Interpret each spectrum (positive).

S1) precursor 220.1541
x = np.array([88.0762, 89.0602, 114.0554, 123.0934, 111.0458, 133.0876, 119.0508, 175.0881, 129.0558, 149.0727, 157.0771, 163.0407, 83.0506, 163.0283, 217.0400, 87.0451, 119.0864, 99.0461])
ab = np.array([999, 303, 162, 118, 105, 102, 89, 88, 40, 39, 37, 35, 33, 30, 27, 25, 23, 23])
assignment = ["C4H10NO+", "C4H9O2+", "C5H8NO2+", "", "", "", "C8H7O+", "", "", "", "", "", "", "", "", "", "", ""]
Interpretation: Likely formula C10H21NO4 ([M+H]+, ion C10H22NO4+). (p = 0.88). Observed at 3.1 min.
Chance of each structure for C10H21NO4 [M+H]+: 1,4,7,10-tetraoxa-13-azacyclopentadecane, C1COCCOCCOCCOCCN1 0.38 | other 0.62

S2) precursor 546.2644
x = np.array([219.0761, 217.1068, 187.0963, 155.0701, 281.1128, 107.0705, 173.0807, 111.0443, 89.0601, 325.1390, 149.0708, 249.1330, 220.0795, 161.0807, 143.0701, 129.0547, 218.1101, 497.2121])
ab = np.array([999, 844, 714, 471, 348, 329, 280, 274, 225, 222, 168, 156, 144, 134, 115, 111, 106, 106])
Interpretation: Low-mass fragments fit 107.0705 C4H11O3+, 89.0601 C4H9O2+. Commonly read as 89.0601 (polyethylene glycol unit), though other structures fit. No confident formula. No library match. Observed at 3.8 min.

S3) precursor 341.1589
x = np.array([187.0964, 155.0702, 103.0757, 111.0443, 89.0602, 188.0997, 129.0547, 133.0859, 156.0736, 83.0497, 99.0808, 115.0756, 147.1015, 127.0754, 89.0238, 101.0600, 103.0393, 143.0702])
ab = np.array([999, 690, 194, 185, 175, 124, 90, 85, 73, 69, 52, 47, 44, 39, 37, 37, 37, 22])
assignment = ["C9H15O4+", "", "C5H11O2+", "C6H7O2+", "C4H9O2+", "", "C6H9O3+", "C6H13O3+", "", "C5H7O+", "C6H11O+", "C6H11O2+", "C7H15O3+", "", "", "", "", ""]
Interpretation: Best ion formula, uncertain: C17H25O7+. This spectrum alone may not be enough to confirm it. (p = 0.63). Observed at 3.9 min.

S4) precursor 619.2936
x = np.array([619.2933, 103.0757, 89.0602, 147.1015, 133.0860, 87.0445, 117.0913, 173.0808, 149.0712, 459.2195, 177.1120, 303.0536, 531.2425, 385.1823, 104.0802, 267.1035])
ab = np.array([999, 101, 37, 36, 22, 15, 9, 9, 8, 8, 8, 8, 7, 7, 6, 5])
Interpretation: Low-mass fragments fit 89.0602 C4H9O2+, 87.0445 C4H7O2+. Commonly read as 89.0602 (polyethylene glycol unit), though other structures fit. No confident formula. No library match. Observed at 4.1 min.

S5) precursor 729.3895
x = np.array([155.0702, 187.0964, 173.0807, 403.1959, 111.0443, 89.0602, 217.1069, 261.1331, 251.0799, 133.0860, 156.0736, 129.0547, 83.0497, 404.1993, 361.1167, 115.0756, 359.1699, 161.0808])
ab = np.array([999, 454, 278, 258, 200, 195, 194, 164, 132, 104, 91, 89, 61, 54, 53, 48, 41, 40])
assignment = ["", "C9H15O4+", "", "C19H31O9+", "C6H7O2+", "C4H9O2+", "", "C12H21O6+", "", "C6H13O3+", "", "C6H9O3+", "C5H7O+", "", "C15H21O10+", "C6H11O2+", "C17H27O8+", ""]
Interpretation: Best ion formula, uncertain: C33H61O17+. Another ion of the same compound would help confirm this. (p = 0.78). Observed at 4.3 min.

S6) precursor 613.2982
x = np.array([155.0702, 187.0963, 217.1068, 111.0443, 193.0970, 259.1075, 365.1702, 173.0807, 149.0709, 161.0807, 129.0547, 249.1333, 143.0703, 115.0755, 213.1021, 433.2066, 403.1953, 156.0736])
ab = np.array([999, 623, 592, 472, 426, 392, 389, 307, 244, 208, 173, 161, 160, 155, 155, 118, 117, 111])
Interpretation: No confident formula. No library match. Observed at 4.4 min.

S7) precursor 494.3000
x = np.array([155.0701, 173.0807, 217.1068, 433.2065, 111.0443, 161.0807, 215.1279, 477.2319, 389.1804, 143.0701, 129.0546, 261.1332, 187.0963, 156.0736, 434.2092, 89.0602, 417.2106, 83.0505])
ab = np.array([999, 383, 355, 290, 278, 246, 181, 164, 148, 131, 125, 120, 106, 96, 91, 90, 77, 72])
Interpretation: Low-mass fragments fit 89.0602 C4H9O2+, 83.0505 C5H7O+. No confident formula. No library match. Observed at 4.4 min.

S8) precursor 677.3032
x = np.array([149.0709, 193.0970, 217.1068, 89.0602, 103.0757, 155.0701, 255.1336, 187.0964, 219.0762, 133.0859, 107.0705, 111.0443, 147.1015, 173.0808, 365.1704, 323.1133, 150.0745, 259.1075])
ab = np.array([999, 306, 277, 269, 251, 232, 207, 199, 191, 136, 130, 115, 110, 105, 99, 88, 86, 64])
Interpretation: Low-mass fragments fit 107.0705 C4H11O3+, 89.0602 C4H9O2+. Commonly read as 89.0602 (polyethylene glycol unit), though other structures fit. No confident formula. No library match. Observed at 4.5 min.

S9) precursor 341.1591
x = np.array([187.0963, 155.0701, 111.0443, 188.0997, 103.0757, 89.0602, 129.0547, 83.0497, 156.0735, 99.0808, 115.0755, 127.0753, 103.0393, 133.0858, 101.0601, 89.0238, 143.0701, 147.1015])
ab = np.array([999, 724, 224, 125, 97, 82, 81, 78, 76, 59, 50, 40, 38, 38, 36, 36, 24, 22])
assignment = ["C9H15O4+", "", "C6H7O2+", "", "C5H11O2+", "C4H9O2+", "C6H9O3+", "C5H7O+", "", "C6H11O+", "C6H11O2+", "C7H11O2+", "", "", "", "", "", ""]
Interpretation: Best ion formula, uncertain: C17H25O7+. Another ion of the same compound would help confirm this. (p = 0.82). Observed at 4.6 min.

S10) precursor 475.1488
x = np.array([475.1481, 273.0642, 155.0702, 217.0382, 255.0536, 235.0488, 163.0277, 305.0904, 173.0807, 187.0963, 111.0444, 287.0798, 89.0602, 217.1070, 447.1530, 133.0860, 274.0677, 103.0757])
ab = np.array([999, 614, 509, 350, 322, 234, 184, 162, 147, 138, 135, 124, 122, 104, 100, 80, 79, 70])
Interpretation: Mass differences fit CO to 447.1530. Low-mass fragments fit 89.0602 C4H9O2+. Commonly read as 89.0602 (polyethylene glycol unit), though other structures fit. No confident formula. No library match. Observed at 4.6 min.

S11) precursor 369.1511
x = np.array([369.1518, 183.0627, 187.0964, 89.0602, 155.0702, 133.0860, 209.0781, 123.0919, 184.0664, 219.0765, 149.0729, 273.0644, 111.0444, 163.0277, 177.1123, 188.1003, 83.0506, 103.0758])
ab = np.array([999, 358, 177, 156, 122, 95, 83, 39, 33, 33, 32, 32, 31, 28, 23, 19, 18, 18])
assignment = ["C16H26NaO8+ precursor", "C7H12NaO4+", "C9H15O4+", "C4H9O2+", "", "C6H13O3+", "C9H14NaO4+", "", "", "", "", "", "C6H7O2+", "", "C8H17O4+", "", "C5H7O+", "C5H11O2+"]
Interpretation: Likely formula C16H26O8 ([M+Na]+, ion C16H26NaO8+). (p = 0.90). Observed at 4.6 min.
Chance of each structure for C16H26O8 [M+Na]+: COC(=O)CCCCC(=O)OCCOC(=O)CCCCC(=O)OC (in silico) 0.14 | COC(=O)CCCCC(=O)COCOC(=O)CCCCC(=O)OC 0.06 | other 0.80

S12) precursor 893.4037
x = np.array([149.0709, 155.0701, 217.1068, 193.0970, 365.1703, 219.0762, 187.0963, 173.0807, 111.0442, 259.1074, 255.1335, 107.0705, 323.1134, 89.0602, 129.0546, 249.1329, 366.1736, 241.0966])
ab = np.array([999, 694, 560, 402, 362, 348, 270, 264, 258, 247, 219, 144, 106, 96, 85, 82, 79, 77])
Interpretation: Low-mass fragments fit 107.0705 C4H11O3+, 89.0602 C4H9O2+. No confident formula. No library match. Observed at 5.0 min.

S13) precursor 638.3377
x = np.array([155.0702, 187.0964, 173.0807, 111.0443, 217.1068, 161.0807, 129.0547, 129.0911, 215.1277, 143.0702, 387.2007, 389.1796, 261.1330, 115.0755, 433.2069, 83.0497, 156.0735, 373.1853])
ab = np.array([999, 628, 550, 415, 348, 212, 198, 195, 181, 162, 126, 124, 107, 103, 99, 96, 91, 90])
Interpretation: Formula candidates: C29H52NO14+ (94% of fragment height). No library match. Observed at 5.1 min.

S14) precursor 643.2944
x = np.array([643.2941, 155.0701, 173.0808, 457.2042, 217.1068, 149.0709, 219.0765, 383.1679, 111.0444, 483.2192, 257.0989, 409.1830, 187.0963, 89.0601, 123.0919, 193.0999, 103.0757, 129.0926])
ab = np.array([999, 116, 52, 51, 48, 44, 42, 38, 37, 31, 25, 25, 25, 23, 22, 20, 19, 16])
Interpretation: Low-mass fragments fit 129.0926 C7H13O2+, 123.0919 C7H11N2+, 89.0601 C4H9O2+. Commonly read as 89.0601 (polyethylene glycol unit), though other structures fit. No confident formula. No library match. Observed at 5.1 min.

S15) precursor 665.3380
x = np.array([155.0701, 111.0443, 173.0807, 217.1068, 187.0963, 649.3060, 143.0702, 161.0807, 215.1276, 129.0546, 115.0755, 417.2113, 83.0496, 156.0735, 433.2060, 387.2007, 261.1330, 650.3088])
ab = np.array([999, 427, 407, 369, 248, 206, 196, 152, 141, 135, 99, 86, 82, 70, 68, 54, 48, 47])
assignment = ["", "C6H7O2+", "", "", "C9H15O4+", "C30H49O15+", "C7H11O3+", "C7H13O4+", "C11H19O4+", "C6H9O3+", "C6H11O2+", "C20H33O9+", "C5H7O+", "", "C20H33O10+", "C19H31O8+", "C12H21O6+", ""]
Interpretation: Likely formula C31H52O15 ([M+H]+, ion C31H53O15+). (p = 0.85). Observed at 5.1 min.

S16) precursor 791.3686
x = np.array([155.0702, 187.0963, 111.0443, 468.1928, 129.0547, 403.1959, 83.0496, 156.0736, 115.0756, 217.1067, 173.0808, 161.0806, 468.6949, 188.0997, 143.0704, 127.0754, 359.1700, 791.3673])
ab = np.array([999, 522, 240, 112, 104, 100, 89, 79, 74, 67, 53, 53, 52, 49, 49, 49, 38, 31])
assignment = ["", "C9H15O4+", "C6H7O2+", "", "C6H9O3+", "C19H31O9+", "C5H7O+", "", "C6H11O2+", "", "", "C7H13O4+", "", "", "C7H11O3+", "C7H11O2+", "", "C37H59O18+ precursor"]
Interpretation: Best ion formula, uncertain: C37H59O18+. (p = 0.68). Observed at 5.3 min.

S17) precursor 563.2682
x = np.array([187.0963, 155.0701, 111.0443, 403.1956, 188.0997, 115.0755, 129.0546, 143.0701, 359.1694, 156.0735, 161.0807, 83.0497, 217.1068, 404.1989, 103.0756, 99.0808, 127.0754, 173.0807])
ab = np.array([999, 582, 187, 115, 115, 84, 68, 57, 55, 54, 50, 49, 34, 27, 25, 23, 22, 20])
assignment = ["C9H15O4+", "", "C6H7O2+", "C19H31O9+", "", "C6H11O2+", "C6H9O3+", "C7H11O3+", "C17H27O8+", "", "C7H13O4+", "C5H7O+", "", "", "", "", "", ""]
Interpretation: Best ion formula, uncertain: C26H43O13+. Another ion of the same compound would help confirm this. (p = 0.68). Observed at 5.3 min.

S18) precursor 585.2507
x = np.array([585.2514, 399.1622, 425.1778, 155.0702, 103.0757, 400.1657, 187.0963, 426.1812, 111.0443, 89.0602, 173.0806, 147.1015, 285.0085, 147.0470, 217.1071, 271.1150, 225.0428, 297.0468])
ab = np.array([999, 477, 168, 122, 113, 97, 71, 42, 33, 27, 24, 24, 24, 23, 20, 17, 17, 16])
assignment = ["C26H42NaO13+ precursor", "C17H28NaO9+", "C19H30NaO9+", "", "C5H11O2+", "", "C9H15O4+", "", "C6H7O2+", "C4H9O2+", "", "C7H15O3+", "", "", "", "", "", ""]
Interpretation: Best ion formula, uncertain: C26H42NaO13+. Another ion of the same compound would help confirm this. (p = 0.63). Observed at 5.3 min.

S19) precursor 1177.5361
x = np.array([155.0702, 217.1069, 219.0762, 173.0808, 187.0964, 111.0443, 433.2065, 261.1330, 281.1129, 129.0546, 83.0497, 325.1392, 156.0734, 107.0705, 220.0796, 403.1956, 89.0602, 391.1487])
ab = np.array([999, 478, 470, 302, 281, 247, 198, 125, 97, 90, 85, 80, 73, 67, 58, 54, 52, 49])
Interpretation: Low-mass fragments fit 107.0705 C4H11O3+, 89.0602 C4H9O2+. No confident formula. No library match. Observed at 5.6 min.

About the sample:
Sample origin: Homo sapiens
MS platform: Q Exactive
Study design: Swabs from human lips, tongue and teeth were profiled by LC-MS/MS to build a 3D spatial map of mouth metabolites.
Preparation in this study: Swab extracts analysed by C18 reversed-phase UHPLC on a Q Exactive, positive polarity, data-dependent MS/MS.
Material: mouth swab
Method: C18 RP-UHPLC, Q Exactive, positive mode
Dataset: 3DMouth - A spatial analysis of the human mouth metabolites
Keywords: Human, Swab, Mouth, Teeth
Repository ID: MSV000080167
